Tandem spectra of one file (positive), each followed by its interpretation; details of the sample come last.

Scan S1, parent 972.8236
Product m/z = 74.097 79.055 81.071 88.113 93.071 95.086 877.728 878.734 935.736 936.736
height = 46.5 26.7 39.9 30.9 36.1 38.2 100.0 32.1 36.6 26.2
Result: Fragments with one fitting formula: 95.086 C7H11+, 93.071 C7H9+, 88.113 C5H14N+, 81.071 C6H9+, 79.055 C6H7+, 74.097 C4H12N+. Formula: undetermined. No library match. Eluted at 11.2 min.

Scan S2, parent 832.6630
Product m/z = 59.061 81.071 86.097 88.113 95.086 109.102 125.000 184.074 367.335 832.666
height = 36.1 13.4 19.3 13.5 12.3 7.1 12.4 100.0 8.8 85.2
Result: Fragments with one fitting formula: 109.102 C8H13+, 95.086 C7H11+, 88.113 C5H14N+, 86.097 C5H12N+, 81.071 C6H9+, 59.061 C2H7N2+. Formula: undetermined. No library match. Eluted at 11.1 min.

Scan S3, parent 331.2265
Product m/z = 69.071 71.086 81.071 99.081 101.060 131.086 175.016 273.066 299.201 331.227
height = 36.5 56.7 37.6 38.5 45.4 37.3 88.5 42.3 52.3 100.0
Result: Tentative composition C21H31O3+. Eluted at 1.0 min.
Peaks: 69.071 C5H9+; 71.086 C5H11+; 81.071 C6H9+; 99.081 C6H11O+; 101.060 C5H9O2+; 131.086 C10H11+; 299.201 C20H27O2+ (CH4O lost); 331.227 C21H31O3+ precursor

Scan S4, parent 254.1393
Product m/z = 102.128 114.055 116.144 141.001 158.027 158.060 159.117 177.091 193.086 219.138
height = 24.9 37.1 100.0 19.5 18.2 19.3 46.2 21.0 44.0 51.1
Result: Fragments with one fitting formula: 116.144 C7H18N+, 114.055 C5H8NO2+, 102.128 C6H16N+. Formula: undetermined. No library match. Eluted at 0.8 min.

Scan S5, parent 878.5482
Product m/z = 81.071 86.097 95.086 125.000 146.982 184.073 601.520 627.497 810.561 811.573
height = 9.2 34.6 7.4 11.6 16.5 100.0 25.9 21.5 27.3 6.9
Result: Fragments with one fitting formula: 95.086 C7H11+, 86.097 C5H12N+, 81.071 C6H9+. Formula: undetermined. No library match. Eluted at 6.1 min.

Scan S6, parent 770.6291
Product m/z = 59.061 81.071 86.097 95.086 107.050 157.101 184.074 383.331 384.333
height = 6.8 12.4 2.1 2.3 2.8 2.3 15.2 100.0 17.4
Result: Fragments with one fitting formula: 81.071 C6H9+, 59.061 C2H7N2+. Formula: undetermined. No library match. Eluted at 6.6 min.

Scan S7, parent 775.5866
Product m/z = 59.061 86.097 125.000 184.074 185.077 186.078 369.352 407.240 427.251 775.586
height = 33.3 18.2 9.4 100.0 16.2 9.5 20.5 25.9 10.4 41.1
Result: Fragments with one fitting formula: 86.097 C5H12N+, 59.061 C2H7N2+. Formula: undetermined. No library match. Eluted at 10.0 min.

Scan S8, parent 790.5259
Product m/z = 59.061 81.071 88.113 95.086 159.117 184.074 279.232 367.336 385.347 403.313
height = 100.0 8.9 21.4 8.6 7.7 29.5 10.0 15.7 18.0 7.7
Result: Fragments with one fitting formula: 159.117 C12H15+, 95.086 C7H11+, 88.113 C5H14N+, 81.071 C6H9+, 59.061 C2H7N2+. Formula: undetermined. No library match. Eluted at 11.6 min.

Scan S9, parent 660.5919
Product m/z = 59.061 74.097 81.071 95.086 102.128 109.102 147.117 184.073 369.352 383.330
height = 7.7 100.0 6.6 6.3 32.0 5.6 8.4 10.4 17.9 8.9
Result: Formula candidates: C42H78NO4+, score 0.75. Assuming C42H78NO4+: fragment formulas: 369.352 C27H45+, 147.117 C11H15+, 109.102 C8H13+, 95.086 C7H11+, 81.071 C6H9+. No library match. Eluted at 11.1 min.

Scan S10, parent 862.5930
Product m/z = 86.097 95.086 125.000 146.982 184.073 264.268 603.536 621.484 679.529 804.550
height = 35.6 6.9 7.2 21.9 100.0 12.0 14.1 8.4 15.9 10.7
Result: Fragments with one fitting formula: 95.086 C7H11+, 86.097 C5H12N+. Formula: undetermined. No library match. Eluted at 7.2 min.

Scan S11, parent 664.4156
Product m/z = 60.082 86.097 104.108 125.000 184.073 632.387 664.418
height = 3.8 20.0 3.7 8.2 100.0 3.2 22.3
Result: Tentative composition C33H63NO10P+. Eluted at 1.5 min.
Peaks: 86.097 C5H12N+; 125.000 C2H6O4P+; 664.418 C33H63NO10P+ precursor

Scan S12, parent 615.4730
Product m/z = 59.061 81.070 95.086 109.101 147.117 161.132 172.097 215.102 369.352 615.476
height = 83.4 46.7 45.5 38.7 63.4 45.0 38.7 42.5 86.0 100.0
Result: Fragments with one fitting formula: 161.132 C12H17+, 147.117 C11H15+, 109.101 C8H13+, 95.086 C7H11+, 81.070 C6H9+, 59.061 C2H7N2+. Formula candidates: C37H63N2O5+, score 0.30. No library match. Eluted at 5.4 min.

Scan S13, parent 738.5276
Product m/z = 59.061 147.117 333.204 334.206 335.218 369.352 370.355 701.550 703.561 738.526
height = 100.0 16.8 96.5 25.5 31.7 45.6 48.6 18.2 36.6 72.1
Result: Fragments with one fitting formula: 147.117 C11H15+, 59.061 C2H7N2+. Formula: undetermined. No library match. Eluted at 11.1 min.

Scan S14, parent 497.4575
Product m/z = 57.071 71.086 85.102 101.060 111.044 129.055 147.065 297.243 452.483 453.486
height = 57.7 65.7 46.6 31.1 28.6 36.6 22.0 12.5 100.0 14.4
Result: Ion formula C31H61O4+; adduct and structure open. Eluted at 9.8 min.
Peaks: 57.071 C4H9+; 71.086 C5H11+; 85.102 C6H13+; 101.060 C5H9O2+; 111.044 C6H7O2+; 129.055 C6H9O3+; 147.065 C6H11O4+; 297.243 C18H33O3+

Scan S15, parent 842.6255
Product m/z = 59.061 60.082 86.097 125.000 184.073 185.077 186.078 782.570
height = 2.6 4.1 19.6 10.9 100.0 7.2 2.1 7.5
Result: Tentative composition C47H89NO9P+. Eluted at 5.7 min.
Peaks: 60.082 C3H10N+; 86.097 C5H12N+; 125.000 C2H6O4P+; 782.570 C44H81NO8P+ (C3H8O lost)

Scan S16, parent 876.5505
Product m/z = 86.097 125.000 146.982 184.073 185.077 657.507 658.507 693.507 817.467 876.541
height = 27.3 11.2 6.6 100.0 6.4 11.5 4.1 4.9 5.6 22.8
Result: Tentative composition C50H80NNaO8P+. Likely class: Glycerophospholipids. Another ion of the same compound would help confirm this. Eluted at 4.6 min.
Peaks: 86.097 C5H12N+; 146.982 C2H5NaO4P+

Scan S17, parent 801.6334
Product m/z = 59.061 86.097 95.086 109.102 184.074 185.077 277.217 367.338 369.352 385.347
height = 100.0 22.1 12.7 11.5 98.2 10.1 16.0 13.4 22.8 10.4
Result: Fragments with one fitting formula: 109.102 C8H13+, 95.086 C7H11+, 86.097 C5H12N+, 59.061 C2H7N2+. Formula: undetermined. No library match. Eluted at 10.3 min.

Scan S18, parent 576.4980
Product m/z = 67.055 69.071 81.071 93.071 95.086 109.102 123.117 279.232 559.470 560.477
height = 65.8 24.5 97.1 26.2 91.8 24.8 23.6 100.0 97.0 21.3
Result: Ion C36H66NO4+, likely [M+NH4]+ of C36H62O4; structure open. Eluted at 6.5 min.
Peaks: 67.055 C5H7+; 69.071 C5H9+; 81.071 C6H9+; 93.071 C7H9+; 95.086 C7H11+; 109.102 C8H13+; 123.117 C9H15+; 279.232 C18H31O2+
Chance of each structure for C36H62O4 [M+NH4]+: CCCCCC=CCC=CCCCCCCCC(=O)OC(C=CC=CCCCCCCCC(=O)O)CCCCC: 0.07; CCCCCC=CCC=CCCCCCCCC(=O)OC(CCCCCCC=CCC=CCCCCC)C(=O)O: 0.06; not listed: 0.87

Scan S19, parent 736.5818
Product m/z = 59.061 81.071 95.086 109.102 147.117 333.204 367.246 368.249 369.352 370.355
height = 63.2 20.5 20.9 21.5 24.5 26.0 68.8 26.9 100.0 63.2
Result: Tentative composition C45H79NNaO5+. Another ion of the same compound would help confirm this. Eluted at 11.2 min.
Peaks: 81.071 C6H9+; 95.086 C7H11+; 109.102 C8H13+; 147.117 C11H15+; 333.204 C18H30NaO4+

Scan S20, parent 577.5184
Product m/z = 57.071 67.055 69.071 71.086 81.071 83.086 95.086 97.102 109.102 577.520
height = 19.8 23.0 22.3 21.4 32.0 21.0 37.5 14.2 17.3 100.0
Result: Tentative composition C37H69O4+. Eluted at 7.0 min.
Peaks: 57.071 C4H9+; 67.055 C5H7+; 69.071 C5H9+; 71.086 C5H11+; 81.071 C6H9+; 83.086 C6H11+; 95.086 C7H11+; 97.102 C7H13+; 109.102 C8H13+; 577.520 C37H69O4+ precursor

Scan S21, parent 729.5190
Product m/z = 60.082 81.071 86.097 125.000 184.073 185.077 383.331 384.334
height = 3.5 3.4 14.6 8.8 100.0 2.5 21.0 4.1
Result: Fragments with one fitting formula: 86.097 C5H12N+. Formula candidates: C39H74N2O8P+, score 0.08. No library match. Eluted at 7.3 min.

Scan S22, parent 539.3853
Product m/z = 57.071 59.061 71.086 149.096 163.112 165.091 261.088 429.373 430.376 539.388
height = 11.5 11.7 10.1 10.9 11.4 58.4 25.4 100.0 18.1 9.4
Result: Fragments with one fitting formula: 71.086 C5H11+, 59.061 C2H7N2+, 57.071 C4H9+. Formula candidates: C33H51N2O4+, score 0.14. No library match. Eluted at 5.8 min.

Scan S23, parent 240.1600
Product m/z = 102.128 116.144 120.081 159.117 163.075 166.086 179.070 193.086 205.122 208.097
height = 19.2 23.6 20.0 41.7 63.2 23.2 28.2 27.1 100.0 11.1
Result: Tentative composition C13H22NO3+. Eluted at 0.8 min.
Peaks: 102.128 C6H16N+; 116.144 C7H18N+; 120.081 C8H10N+; 159.117 C12H15+ (CH7NO3 lost); 163.075 C10H11O2+ (C3H11NO lost); 166.086 C9H12NO2+ (C4H10O lost); 205.122 C13H17O2+ (H2O + NH3 lost)

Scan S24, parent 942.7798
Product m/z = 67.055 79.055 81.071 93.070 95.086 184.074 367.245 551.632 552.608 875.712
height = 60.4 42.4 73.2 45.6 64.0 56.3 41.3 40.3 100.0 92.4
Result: Fragments with one fitting formula: 95.086 C7H11+, 93.070 C7H9+, 81.071 C6H9+, 79.055 C6H7+, 67.055 C5H7+. Formula: undetermined. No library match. Eluted at 11.0 min.

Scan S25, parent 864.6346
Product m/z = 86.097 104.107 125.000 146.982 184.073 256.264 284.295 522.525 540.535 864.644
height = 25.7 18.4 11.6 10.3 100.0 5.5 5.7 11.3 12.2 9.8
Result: Precursor loses C12H20O10 to 540.535. Fragments with one fitting formula: 104.107 C5H14NO+, 86.097 C5H12N+. Formula: undetermined. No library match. Eluted at 7.5 min.

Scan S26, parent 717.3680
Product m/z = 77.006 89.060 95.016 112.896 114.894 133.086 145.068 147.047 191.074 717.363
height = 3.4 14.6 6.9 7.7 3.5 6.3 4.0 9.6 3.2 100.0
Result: Fragments with one fitting formula: 89.060 C4H9O2+. Formula: undetermined. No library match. Eluted at 0.7 min.

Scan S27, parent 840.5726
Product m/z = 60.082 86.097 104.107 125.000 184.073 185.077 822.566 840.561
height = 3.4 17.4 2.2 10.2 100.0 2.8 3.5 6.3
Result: Tentative composition C44H84NNaO10P+. Another ion of the same compound would help confirm this. Eluted at 4.5 min.
Peaks: 86.097 C5H12N+

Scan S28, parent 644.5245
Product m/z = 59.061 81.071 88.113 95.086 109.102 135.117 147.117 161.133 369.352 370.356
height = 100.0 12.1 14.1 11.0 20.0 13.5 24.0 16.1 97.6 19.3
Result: Tentative composition C40H70NO5+. Eluted at 9.9 min.
Peaks: 81.071 C6H9+; 95.086 C7H11+; 109.102 C8H13+; 135.117 C10H15+; 147.117 C11H15+; 161.133 C12H17+; 369.352 C27H45+

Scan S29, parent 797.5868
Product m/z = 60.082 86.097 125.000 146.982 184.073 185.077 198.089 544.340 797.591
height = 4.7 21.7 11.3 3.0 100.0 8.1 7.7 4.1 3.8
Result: Tentative composition C45H83NO8P+. Eluted at 7.6 min.

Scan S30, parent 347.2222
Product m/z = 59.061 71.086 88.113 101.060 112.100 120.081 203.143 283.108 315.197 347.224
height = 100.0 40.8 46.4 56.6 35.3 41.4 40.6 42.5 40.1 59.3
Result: Precursor loses CH4O to 315.197. Fragments with one fitting formula: 120.081 C8H10N+, 88.113 C5H14N+, 71.086 C5H11+, 59.061 C2H7N2+. Formula: undetermined. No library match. Eluted at 0.9 min.

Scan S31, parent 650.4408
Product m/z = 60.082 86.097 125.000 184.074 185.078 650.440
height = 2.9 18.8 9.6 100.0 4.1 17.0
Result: Probably PC 25:1;O, C33H65NO9P, as [M]+. Eluted at 1.8 min.
Peaks: 86.097 C5H12N+; 125.000 C2H6O4P+; 650.440 C33H65NO9P+ precursor

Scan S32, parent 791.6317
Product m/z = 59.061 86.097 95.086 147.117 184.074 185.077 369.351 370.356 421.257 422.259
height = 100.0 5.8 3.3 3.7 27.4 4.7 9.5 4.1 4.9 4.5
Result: Fragments with one fitting formula: 86.097 C5H12N+, 59.061 C2H7N2+. Formula: undetermined. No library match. Eluted at 10.6 min.

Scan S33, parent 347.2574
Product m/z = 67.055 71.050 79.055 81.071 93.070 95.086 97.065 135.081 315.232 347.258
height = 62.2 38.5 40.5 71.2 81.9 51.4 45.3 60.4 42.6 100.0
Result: Precursor loses CH4O to 315.232. Fragments with one fitting formula: 95.086 C7H11+, 93.070 C7H9+, 81.071 C6H9+, 79.055 C6H7+, 71.050 C4H7O+, 67.055 C5H7+. Formula: undetermined. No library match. Eluted at 1.9 min.

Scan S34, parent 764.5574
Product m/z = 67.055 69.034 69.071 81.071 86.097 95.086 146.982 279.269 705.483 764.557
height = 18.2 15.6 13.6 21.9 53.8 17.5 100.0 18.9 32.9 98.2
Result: Tentative composition C42H80NNaO7P+. Likely class: Glycerophospholipids. Eluted at 8.1 min.
Peaks: 67.055 C5H7+; 69.034 C4H5O+; 69.071 C5H9+; 81.071 C6H9+; 86.097 C5H12N+; 95.086 C7H11+; 146.982 C2H5NaO4P+; 705.483 C39H71NaO7P+ (C3H9N lost); 764.557 C42H80NNaO7P+ precursor

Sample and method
Sample origin: Homo sapiens
Sample: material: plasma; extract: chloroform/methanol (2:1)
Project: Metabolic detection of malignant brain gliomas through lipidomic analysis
